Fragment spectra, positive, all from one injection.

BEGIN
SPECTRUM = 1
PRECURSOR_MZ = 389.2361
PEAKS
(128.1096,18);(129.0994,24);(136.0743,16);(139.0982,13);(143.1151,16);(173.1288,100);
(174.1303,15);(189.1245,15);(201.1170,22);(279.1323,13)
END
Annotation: Best ion formula, uncertain: C16H37O10+. Another ion of the same compound would help confirm this. Some main peaks are unassigned, so the spectrum may be mixed. Retention time: 3.1 min.

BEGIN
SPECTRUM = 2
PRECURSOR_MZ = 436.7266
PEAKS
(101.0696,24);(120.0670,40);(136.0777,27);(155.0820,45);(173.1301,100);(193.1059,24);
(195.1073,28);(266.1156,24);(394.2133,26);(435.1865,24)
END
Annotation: Fragments with one fitting formula: 101.0696 C4H9N2O+. Retention time: 3.1 min.

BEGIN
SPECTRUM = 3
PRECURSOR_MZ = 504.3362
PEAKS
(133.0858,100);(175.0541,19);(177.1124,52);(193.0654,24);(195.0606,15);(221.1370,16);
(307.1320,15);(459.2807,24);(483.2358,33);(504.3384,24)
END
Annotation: Best ion formula, uncertain: C22H50NO11+. This spectrum alone may not be enough to confirm it. Estimated probability 0.62. Retention time: 3.6 min.
Assigned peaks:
  133.0858 C6H13O3+
  177.1124 C8H17O4+
  193.0654 C14H9O+
  221.1370 C10H21O5+
  459.2807 C20H43O11+
  504.3384 C22H50NO11+ precursor

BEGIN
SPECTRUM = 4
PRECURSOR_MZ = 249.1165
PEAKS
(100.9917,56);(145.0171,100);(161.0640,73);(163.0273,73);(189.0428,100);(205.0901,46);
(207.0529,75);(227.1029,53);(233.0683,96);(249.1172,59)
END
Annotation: Likely calcium adduct ion: CaC10H24NOCl+. Estimated probability 0.53. Retention time: 3.6 min.

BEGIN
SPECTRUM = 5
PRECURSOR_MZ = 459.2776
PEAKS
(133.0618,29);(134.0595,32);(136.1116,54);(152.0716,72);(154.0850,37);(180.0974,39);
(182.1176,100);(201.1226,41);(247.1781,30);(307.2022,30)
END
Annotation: No annotation. Retention time: 4.1 min.

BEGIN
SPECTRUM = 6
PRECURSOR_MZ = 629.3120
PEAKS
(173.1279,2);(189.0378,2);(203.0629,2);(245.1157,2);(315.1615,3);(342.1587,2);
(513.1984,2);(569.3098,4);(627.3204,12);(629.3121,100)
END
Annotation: Best ion formula, uncertain: C26H54KO14+. Another ion of the same compound would help confirm this. Retention time: 4.1 min.

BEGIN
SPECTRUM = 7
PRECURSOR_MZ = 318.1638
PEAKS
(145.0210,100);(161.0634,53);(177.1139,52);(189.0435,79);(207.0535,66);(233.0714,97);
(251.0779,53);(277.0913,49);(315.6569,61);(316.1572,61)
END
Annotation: Best ion formula, uncertain: C13H24N3O6+. This spectrum alone may not be enough to confirm it. Some main peaks are unassigned, so the spectrum may be mixed. Retention time: 4.1 min.

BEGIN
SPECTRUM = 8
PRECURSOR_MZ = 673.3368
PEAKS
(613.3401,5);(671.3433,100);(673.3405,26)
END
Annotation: Best ion formula, uncertain: C28H58KO15+. Another ion of the same compound would help confirm this. Some main peaks are unassigned, so the spectrum may be mixed. Retention time: 4.3 min.

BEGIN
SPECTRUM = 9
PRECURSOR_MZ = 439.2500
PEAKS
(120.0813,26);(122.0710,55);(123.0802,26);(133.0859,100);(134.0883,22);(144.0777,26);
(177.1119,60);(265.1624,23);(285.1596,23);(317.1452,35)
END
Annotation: Fragments with one fitting formula: 120.0813 C8H10N+. Retention time: 4.7 min.

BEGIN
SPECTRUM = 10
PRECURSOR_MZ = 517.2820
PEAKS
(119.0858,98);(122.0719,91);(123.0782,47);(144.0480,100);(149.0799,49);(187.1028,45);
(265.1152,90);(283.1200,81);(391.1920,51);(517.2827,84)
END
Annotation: Candidate ion formulas, none certain: C27H41N4O4S+ 0.09. Retention time: 4.9 min.

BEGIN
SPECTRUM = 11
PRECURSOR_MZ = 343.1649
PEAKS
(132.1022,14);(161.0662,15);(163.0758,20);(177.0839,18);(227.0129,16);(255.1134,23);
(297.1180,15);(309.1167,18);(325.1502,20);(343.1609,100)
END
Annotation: C17H24N2NaO4+; most likely C17H24N2O4 as [M+Na]+. No structure assigned. Another ion of the same compound would help confirm this. Estimated probability 0.85. Retention time: 5.1 min.
Assigned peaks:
  132.1022 C6H14NO2+
  163.0758 C10H11O2+
  297.1180 C15H18N2NaO3+
  325.1502 C17H22N2NaO3+
  343.1609 C17H24N2NaO4+ precursor

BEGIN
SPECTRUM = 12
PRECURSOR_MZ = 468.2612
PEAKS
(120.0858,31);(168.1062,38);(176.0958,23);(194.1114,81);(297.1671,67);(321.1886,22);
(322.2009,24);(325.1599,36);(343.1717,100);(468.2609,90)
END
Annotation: Losses from the precursor: C6H10O4 to 322.2009. Retention time: 5.2 min.

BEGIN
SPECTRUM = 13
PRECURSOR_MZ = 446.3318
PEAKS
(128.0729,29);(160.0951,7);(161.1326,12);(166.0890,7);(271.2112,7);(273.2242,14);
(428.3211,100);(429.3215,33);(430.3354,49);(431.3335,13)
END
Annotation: Ion formula C27H44NO4+; adduct and structure open. Likely class: Steroids and steroid derivatives. This scan alone may not settle the call. Estimated probability 0.95. Retention time: 5.7 min.
Assigned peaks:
  160.0951 C7H14NO3+
  161.1326 C12H17+
  273.2242 C19H29O+
  428.3211 C27H42NO3+

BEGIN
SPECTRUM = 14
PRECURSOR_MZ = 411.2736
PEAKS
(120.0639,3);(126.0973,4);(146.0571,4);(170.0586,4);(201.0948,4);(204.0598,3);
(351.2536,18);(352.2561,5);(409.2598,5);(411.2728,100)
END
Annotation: Losses from the precursor: C2H4O2 to 351.2536. Fragments with one fitting formula: 120.0639 C4H10NO3+. Retention time: 5.7 min.

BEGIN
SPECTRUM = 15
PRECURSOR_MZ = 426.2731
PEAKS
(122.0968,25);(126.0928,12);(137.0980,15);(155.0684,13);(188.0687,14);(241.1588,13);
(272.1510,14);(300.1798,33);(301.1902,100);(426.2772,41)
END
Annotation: Fragments with one fitting formula: 137.0980 C9H13O+. Retention time: 5.8 min.

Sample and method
Organism or sample type: Homo sapiens
Acquired on: maXis
Study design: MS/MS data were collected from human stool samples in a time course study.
Method: maXis instrument, MS/MS
Material: stool
Title: Human Stool Study from Human Stool
MassIVE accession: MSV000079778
